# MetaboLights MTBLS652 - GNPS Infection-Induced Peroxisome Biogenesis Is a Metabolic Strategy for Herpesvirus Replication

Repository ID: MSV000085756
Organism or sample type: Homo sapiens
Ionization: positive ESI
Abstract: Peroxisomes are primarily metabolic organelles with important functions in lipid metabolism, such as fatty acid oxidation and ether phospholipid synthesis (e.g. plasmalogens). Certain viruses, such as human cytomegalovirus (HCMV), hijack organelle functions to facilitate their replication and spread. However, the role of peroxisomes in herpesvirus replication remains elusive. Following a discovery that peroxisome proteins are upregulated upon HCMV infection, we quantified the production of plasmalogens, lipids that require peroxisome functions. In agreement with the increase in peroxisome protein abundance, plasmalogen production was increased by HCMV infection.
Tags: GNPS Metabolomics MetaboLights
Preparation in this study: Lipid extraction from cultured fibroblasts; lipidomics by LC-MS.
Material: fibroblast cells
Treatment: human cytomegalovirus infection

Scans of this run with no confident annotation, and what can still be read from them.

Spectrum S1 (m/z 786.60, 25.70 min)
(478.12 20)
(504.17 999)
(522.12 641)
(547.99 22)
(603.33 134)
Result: Ion formula probably C44H85NO8P+. This scan alone may not settle the call.

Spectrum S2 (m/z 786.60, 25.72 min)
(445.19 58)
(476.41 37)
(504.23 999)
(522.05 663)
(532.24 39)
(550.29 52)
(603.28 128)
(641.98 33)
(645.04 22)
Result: Ion formula probably C44H85NO8P+.

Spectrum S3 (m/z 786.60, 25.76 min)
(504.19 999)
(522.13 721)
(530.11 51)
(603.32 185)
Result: Ion formula probably C44H85NO8P+.

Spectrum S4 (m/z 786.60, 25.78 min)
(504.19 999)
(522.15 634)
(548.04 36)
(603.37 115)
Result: Ion formula probably C44H85NO8P+. This scan alone may not settle the call.

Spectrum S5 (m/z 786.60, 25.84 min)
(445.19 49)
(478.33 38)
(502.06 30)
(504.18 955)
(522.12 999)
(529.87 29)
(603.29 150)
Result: Ion formula probably C44H85NO8P+.

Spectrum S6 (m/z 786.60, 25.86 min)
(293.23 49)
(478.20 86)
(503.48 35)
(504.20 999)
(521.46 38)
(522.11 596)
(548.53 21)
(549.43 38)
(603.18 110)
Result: Ion formula probably C44H85NO8P+. This scan alone may not settle the call.

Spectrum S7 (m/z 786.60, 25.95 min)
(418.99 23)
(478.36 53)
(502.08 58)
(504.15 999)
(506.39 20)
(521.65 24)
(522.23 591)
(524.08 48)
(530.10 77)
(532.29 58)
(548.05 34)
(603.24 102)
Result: Ion formula probably C44H85NO8P+. This scan alone may not settle the call.

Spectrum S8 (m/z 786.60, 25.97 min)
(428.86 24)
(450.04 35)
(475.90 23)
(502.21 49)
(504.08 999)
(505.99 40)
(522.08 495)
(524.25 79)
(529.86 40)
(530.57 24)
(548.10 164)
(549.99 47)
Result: Ion formula probably C44H85NO8P+. This scan alone may not settle the call.

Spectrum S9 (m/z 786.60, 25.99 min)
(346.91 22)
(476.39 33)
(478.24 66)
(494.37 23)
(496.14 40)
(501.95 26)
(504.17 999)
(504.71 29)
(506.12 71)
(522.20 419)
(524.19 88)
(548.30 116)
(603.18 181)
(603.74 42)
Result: Ion formula probably C44H85NO8P+.

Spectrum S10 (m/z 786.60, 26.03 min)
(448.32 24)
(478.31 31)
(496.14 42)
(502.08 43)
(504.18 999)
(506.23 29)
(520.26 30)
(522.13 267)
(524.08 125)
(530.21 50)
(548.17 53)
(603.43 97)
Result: Ion formula probably C44H85NO8P+.

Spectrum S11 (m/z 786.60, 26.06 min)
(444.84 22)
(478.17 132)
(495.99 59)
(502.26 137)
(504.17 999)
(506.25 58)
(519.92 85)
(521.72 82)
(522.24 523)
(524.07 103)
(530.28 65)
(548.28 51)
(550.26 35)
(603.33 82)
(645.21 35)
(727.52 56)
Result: Ion formula probably C44H85NO8P+.

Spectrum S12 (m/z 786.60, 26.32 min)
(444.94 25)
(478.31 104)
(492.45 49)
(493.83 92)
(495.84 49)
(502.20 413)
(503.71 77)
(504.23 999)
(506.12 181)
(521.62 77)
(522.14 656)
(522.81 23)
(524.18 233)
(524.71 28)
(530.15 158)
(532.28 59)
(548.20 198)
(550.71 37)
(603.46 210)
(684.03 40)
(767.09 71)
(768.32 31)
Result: Ion formula probably C44H85NO8P+.

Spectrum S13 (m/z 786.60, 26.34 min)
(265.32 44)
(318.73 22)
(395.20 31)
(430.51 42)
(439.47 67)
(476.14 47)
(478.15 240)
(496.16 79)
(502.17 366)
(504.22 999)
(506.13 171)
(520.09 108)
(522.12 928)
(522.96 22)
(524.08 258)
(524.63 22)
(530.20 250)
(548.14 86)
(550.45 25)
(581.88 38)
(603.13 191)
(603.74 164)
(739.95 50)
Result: Ion formula probably C44H85NO8P+.

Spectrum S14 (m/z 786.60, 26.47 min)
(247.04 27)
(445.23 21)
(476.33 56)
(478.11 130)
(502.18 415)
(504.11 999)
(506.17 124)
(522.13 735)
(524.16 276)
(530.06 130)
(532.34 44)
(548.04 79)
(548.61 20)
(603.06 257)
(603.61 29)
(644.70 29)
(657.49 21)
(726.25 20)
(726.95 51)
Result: Ion formula probably C44H85NO8P+.

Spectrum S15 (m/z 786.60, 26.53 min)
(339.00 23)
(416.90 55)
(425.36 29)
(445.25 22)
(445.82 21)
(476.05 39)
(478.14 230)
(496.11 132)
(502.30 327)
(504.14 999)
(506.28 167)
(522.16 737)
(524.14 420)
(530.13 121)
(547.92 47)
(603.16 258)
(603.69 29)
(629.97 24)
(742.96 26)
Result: Ion formula probably C44H85NO8P+.
